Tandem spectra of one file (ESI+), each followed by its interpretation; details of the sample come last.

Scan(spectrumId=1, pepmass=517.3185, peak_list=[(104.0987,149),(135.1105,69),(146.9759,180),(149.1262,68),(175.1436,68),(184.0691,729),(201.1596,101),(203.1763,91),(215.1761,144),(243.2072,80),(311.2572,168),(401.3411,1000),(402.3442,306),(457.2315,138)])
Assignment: The ion is C27H49O7S+. This scan alone may not settle the call. Some main peaks are unassigned, so the spectrum may be mixed. RT 364 s.

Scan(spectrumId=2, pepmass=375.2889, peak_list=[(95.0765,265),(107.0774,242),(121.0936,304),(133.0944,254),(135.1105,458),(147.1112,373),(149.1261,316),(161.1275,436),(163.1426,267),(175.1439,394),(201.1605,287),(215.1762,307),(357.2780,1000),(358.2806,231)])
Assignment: Likely formula C24H38O3 ([M+H]+, ion C24H39O3+). Some main peaks are unassigned, so the spectrum may be mixed. RT 344 s.

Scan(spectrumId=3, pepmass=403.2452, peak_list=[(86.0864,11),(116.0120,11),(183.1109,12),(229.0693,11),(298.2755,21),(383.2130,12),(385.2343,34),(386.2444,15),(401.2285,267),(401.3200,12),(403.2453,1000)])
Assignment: The ion is C22H36NaO5+. This scan alone may not settle the call. RT 330 s.

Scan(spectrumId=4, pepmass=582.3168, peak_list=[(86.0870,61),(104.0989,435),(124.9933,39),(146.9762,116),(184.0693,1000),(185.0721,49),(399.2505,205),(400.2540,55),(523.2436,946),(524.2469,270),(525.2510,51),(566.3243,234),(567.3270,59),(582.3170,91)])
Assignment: The ion is C28H50NNaO8P+. RT 336 s.

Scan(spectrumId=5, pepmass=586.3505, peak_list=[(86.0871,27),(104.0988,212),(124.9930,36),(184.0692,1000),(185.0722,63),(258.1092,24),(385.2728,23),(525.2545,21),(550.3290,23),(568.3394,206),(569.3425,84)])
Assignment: The ion is C30H53NO8P+. RT 340 s.

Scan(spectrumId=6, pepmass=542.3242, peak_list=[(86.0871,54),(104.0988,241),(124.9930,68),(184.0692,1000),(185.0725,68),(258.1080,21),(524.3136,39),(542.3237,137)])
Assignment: The ion is C28H49NO7P+. RT 365 s.

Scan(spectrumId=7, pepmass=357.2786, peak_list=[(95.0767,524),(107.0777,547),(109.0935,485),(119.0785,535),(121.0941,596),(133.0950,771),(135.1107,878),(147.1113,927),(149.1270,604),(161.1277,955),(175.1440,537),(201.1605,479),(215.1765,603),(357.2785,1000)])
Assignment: Likely formula C24H36O2 ([M+H]+, ion C24H37O2+). Some main peaks are unassigned, so the spectrum may be mixed. RT 373 s.

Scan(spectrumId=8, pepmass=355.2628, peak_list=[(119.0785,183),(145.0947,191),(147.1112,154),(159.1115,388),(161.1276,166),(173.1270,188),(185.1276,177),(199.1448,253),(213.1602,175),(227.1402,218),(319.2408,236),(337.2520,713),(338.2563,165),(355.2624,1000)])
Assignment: The ion is C24H35O2+. Some main peaks are unassigned, so the spectrum may be mixed. RT 356 s.

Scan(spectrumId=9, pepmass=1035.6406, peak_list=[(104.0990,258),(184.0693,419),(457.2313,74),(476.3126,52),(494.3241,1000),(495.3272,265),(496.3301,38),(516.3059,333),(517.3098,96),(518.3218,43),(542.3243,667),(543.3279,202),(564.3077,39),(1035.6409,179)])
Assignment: The ion is C52H97N2O14P2+. Another ion of the same compound would help confirm this. RT 369 s.

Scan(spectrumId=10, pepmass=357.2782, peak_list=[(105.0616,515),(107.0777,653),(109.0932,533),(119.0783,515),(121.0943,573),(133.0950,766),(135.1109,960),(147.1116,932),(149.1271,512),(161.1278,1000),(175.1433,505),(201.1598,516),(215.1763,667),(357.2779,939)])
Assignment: Tentative composition C24H37O2+. This scan alone may not settle the call. Some main peaks are unassigned, so the spectrum may be mixed. RT 343 s.

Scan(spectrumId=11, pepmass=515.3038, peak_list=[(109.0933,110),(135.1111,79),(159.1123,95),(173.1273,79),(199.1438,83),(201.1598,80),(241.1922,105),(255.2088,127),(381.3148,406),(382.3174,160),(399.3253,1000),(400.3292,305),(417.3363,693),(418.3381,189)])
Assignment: The ion is C27H47O7S+. This scan alone may not settle the call. RT 343 s.

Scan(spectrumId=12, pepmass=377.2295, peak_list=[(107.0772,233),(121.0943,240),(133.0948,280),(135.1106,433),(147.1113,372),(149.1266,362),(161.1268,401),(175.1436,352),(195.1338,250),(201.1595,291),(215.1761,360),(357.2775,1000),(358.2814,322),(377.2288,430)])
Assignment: The ion is C20H34NaO5+. This scan alone may not settle the call. Some main peaks are unassigned, so the spectrum may be mixed. RT 343 s.

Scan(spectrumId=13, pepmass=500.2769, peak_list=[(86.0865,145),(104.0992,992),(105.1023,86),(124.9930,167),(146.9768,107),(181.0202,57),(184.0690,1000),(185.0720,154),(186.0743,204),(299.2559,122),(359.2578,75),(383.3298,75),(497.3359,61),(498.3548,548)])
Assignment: Tentative composition C25H43NO7P+. This scan alone may not settle the call. Some main peaks are unassigned, so the spectrum may be mixed. RT 367 s.

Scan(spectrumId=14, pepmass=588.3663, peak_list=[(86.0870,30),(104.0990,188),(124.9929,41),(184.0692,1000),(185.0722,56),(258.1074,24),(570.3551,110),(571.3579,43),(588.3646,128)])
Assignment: Tentative composition C30H55NO8P+. RT 352 s.

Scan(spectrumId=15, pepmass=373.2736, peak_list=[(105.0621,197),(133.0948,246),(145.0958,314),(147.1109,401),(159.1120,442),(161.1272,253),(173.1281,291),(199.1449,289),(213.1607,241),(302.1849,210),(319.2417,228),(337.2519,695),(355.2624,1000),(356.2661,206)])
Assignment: Likely formula C24H36O3 ([M+H]+, ion C24H37O3+). Some main peaks are unassigned, so the spectrum may be mixed. RT 357 s.

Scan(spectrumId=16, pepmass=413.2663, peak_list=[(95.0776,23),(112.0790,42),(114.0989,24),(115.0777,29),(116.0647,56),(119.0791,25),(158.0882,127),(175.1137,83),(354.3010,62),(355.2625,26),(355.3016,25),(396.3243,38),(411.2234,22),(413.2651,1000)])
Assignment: Tentative composition C24H38NaO4+. This scan alone may not settle the call. RT 359 s.

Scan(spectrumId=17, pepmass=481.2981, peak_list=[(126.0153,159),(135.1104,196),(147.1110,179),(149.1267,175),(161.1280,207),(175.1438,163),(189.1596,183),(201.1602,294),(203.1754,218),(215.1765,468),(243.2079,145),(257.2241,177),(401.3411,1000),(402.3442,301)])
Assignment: Tentative composition C27H45O5S+. Another ion of the same compound would help confirm this. Some main peaks are unassigned, so the spectrum may be mixed. RT 364 s.

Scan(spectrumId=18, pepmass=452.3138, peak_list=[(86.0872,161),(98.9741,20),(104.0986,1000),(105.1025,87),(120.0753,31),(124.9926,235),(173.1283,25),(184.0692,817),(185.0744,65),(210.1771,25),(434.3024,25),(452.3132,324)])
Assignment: The ion is C22H47NO6P+. This scan alone may not settle the call. Some main peaks are unassigned, so the spectrum may be mixed. RT 353 s.

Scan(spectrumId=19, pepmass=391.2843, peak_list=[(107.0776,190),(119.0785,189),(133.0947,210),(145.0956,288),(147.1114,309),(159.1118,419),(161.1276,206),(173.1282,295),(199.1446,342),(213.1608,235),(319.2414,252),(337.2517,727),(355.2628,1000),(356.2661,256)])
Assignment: The ion is C24H39O4+. Some main peaks are unassigned, so the spectrum may be mixed. RT 357 s.

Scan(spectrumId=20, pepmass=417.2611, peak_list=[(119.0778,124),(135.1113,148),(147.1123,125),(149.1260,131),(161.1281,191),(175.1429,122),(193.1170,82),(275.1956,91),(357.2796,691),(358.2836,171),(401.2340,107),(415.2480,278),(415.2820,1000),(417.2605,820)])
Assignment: Tentative composition C23H38NaO5+. This scan alone may not settle the call. Some main peaks are unassigned, so the spectrum may be mixed. RT 372 s.

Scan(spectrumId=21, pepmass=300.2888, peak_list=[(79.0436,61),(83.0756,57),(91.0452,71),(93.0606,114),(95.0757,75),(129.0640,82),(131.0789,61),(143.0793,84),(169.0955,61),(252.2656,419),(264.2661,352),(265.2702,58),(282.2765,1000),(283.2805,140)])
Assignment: Likely formula C18H37NO2 ([M+H]+, ion C18H38NO2+). RT 350 s.

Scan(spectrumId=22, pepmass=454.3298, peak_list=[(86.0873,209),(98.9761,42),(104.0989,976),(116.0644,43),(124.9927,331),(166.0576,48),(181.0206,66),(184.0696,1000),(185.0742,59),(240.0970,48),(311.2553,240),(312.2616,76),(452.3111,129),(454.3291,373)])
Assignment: Tentative composition C22H49NO6P+. Some main peaks are unassigned, so the spectrum may be mixed. RT 369 s.

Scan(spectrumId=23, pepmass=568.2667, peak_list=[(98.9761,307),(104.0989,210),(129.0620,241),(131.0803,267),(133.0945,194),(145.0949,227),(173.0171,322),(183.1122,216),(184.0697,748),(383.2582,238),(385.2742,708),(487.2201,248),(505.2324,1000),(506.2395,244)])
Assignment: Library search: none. Formula: undetermined. RT 340 s.

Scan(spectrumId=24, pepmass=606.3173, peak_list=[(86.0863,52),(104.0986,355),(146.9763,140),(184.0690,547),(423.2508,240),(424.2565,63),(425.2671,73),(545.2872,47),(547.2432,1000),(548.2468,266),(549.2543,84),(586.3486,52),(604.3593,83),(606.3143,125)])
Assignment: The ion is C30H50NNaO8P+. Another ion of the same compound would help confirm this. RT 336 s.

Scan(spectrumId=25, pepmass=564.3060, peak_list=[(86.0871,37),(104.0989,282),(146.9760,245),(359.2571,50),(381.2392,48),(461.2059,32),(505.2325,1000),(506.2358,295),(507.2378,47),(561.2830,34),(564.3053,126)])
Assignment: The ion is C28H48NNaO7P+. RT 364 s.

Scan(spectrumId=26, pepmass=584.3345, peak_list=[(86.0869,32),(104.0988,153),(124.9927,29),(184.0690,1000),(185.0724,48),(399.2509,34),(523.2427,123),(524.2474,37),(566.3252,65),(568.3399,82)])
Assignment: Tentative composition C30H51NO8P+. RT 339 s.

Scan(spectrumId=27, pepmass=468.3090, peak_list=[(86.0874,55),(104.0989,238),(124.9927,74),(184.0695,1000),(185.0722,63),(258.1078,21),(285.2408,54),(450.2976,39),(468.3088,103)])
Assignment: The ion is C22H47NO7P+. This scan alone may not settle the call. RT 358 s.

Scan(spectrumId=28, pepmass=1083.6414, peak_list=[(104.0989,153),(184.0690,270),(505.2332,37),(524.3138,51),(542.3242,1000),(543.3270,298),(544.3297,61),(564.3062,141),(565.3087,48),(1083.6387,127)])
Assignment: Tentative composition C56H97N2O14P2+. Some main peaks are unassigned, so the spectrum may be mixed. RT 365 s.

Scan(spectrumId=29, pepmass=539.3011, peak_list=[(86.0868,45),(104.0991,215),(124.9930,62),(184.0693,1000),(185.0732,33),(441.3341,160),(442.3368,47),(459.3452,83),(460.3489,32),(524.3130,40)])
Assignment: The ion is C27H48NaO7S+. This scan alone may not settle the call. Confidence 0.97. RT 371 s.

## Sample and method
Source: Kyphosus vaigiensis
Instrument: maXis
Preparation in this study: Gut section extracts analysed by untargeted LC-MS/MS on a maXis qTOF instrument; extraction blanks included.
Treatment: Gracilaria diet
Material: stomach
Setting: farmed
Title: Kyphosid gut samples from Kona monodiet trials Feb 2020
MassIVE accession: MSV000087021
